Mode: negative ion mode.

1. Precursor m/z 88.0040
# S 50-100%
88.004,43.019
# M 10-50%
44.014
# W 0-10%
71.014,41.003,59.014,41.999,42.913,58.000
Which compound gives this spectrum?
Losses from the precursor: CO2 to 44.014. Fragments with one fitting formula: 41.003 C2HO-. tR 4.1 min. Collision energy 30.

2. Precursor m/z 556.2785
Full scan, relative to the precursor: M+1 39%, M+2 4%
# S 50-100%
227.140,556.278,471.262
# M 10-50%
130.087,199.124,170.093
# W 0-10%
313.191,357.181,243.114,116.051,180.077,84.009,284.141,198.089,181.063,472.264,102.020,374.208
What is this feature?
Likely formula C28H39N5O7 ([M-H]-, ion C28H38N5O7-). tR 4.1 min. Collision energy 30.
Candidates for C28H39N5O7 [M-H]-, with the chance of each: CC(C)CC(NC(=O)C1CCCN1C(=O)C(Cc1ccccc1)NC(=O)C1CCCN1C(=O)CNC=O)C(=O)O (in silico), p=6% | CCC(C)C(NC(=O)C1CCCN1C(=O)C(Cc1ccccc1)NC(=O)C1CCCN1C(=O)CNC=O)C(=O)O (in silico), p=4% | not listed, p=90%
Peak assignments: m/z 84.009 C3H2NO2- | m/z 116.051 C8H6N- | m/z 130.087 C6H12NO2- | m/z 170.093 C7H12N3O2- | m/z 180.077 C8H10N3O2- | m/z 181.063 C8H9N2O3- | m/z 198.089 C8H12N3O3- | m/z 199.124 C13H15N2- | m/z 227.140 C11H19N2O3- | m/z 243.114 C14H15N2O2- | m/z 284.141 C16H18N3O2- | m/z 313.191 C19H25N2O2- | m/z 357.181 C20H25N2O4- loss of C8H13N3O3 | m/z 471.262 C25H35N4O5- loss of C3H3NO2 | m/z 556.278 C28H38N5O7- precursor

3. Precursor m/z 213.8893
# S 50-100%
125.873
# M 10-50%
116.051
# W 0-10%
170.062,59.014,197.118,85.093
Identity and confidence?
Reads as inorganic or metal-containing ion. A better scan would help confirm this. The spectrum may be mixed. tR 4.1 min. Collision energy 30.

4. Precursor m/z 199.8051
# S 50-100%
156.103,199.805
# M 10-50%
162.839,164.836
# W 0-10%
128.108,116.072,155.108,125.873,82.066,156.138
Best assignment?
Reads as inorganic or metal-containing ion. A better scan would help confirm this. The spectrum may be mixed. tR 4.1 min. Collision energy 30.

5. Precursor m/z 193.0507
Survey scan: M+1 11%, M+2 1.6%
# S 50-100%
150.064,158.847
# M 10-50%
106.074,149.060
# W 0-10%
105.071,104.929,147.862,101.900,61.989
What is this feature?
Likely formula C10H10O4 ([M-H]-, ion C10H9O4-). Some main peaks are unassigned, so the spectrum may be mixed. tR 4.1 min. Collision energy 30.

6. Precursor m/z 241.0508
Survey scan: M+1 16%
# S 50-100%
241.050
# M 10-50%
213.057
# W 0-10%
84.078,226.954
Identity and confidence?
Likely formula C14H10O4 ([M-H]-, ion C14H9O4-). tR 4.1 min. Collision energy 30.
Candidates for C14H10O4 [M-H]-, with the chance of each: O=C1CCC(=O)c2c1c(O)c1ccccc1c2O, p=37% | 2-ethyl-6-hydroxybenzo[g][1]benzofuran-4,5-dione, CCc1cc2c(o1)-c1cccc(O)c1C(=O)C2=O, p=6% | 2-ethyl-8-hydroxybenzo[f][1]benzofuran-4,9-dione, CCc1cc2c(o1)C(=O)c1c(O)cccc1C2=O, p=3% | not listed, p=54%
Peak assignments: m/z 213.057 C13H9O3- loss of CO | m/z 241.050 C14H9O4- precursor

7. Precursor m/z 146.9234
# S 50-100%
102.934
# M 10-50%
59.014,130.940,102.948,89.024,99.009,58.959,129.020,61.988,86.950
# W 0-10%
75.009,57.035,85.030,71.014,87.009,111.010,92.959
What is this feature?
Losses from the precursor: CO2 to 102.934. The spectrum may be mixed. tR 4.1 min. Collision energy 30.

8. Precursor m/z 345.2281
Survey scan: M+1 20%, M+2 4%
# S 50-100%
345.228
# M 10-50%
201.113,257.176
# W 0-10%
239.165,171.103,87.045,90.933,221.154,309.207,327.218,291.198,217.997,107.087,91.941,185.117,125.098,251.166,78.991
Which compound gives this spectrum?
A weak lead: FA 18:1;O4, C18H34O6, [M-H]-. tR 4.1 min. Collision energy 30.
Peak assignments: m/z 87.045 C4H7O2- | m/z 107.087 C8H11- | m/z 171.103 C9H15O3- loss of C9H18O3 | m/z 201.113 C10H17O4- loss of C8H16O2 | m/z 239.165 C14H23O3- loss of C4H10O3 | m/z 257.176 C14H25O4- loss of C4H8O2 | m/z 309.207 C18H29O4- loss of 2 H2O | m/z 327.218 C18H31O5- loss of H2O | m/z 345.228 C18H33O6- precursor

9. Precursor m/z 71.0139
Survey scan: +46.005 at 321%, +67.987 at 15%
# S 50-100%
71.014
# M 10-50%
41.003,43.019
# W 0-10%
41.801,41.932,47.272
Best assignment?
The ion is C3H3O2-. tR 4.2 min. Collision energy 30.
Candidates for C3H4O2 [M-H]-, with the chance of each: Acrylic acid, C=CC(=O)O, p=35% | 3-methylideneoxiran-2-ol, C=C1OC1O, p=5% | cycloprop-2-ene-1,2-diol, OC1=CC1O, p=5% | not listed, p=55%
Peak assignments: m/z 41.003 C2HO- loss of CH2O | m/z 43.019 C2H3O- loss of CO | m/z 71.014 C3H3O2- precursor

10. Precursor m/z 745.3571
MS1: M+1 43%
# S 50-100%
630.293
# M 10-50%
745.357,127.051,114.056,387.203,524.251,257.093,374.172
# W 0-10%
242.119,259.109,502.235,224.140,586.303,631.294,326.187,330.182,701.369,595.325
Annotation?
Likely formula C39H50N6O9 ([M-H]-, ion C39H49N6O9-). tR 4.1 min. Collision energy 30.
Peak assignments: m/z 114.056 C5H8NO2- | m/z 127.051 C5H7N2O2- | m/z 224.140 C11H18N3O2- | m/z 242.119 C15H16NO2- | m/z 257.093 C14H13N2O3- | m/z 259.109 C14H15N2O3- | m/z 326.187 C19H24N3O2- | m/z 330.182 C18H24N3O3- | m/z 374.172 C19H24N3O5- | m/z 502.235 C29H32N3O5- | m/z 524.251 C27H34N5O6- | m/z 630.293 C34H40N5O7- loss of C5H9NO2 | m/z 745.357 C39H49N6O9- precursor

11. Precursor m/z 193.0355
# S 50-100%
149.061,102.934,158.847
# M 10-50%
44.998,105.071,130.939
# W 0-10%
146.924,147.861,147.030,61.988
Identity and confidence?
Tentative composition C6H9O7-. Some main peaks are unassigned, so the spectrum may be mixed. The spectrum may be mixed. tR 4.1 min. Collision energy 30.

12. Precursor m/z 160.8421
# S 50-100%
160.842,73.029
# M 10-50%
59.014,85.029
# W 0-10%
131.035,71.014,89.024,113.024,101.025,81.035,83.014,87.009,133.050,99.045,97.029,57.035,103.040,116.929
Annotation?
No annotation. The spectrum may be mixed. tR 4.1 min. Collision energy 30.

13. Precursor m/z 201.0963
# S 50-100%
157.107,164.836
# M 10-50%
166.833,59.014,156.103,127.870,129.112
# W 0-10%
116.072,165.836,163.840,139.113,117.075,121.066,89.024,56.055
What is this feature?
The ion is C9H14NO4-. What was isolated is the M+1 isotope of that ion. The spectrum may be mixed. tR 4.1 min. Collision energy 30.

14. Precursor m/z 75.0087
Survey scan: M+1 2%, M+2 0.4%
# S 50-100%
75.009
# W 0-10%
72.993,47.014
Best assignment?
The ion is C2H3O3-. May be an in-source fragment. tR 4.1 min. Collision energy 30.

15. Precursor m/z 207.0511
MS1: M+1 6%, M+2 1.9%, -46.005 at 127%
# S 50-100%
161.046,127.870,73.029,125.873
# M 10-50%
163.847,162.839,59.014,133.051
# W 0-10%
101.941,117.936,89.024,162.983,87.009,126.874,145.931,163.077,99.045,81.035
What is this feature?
The ion is C7H11O7-. Some main peaks are unassigned, so the spectrum may be mixed. tR 4.1 min. Collision energy 30.

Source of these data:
Organism: Lacticaseibacillus casei
Mass spectrometer: Thermo Orbitrap Exploris 120
Sample metadata: time: 2 hours; treatment: hydrogen peroxide oxidative stress; method: negative ion mode, reversed phase; material: bacterial cells; dose: 1.5 mM; genotype: evolved strain; medium: MRS
Project: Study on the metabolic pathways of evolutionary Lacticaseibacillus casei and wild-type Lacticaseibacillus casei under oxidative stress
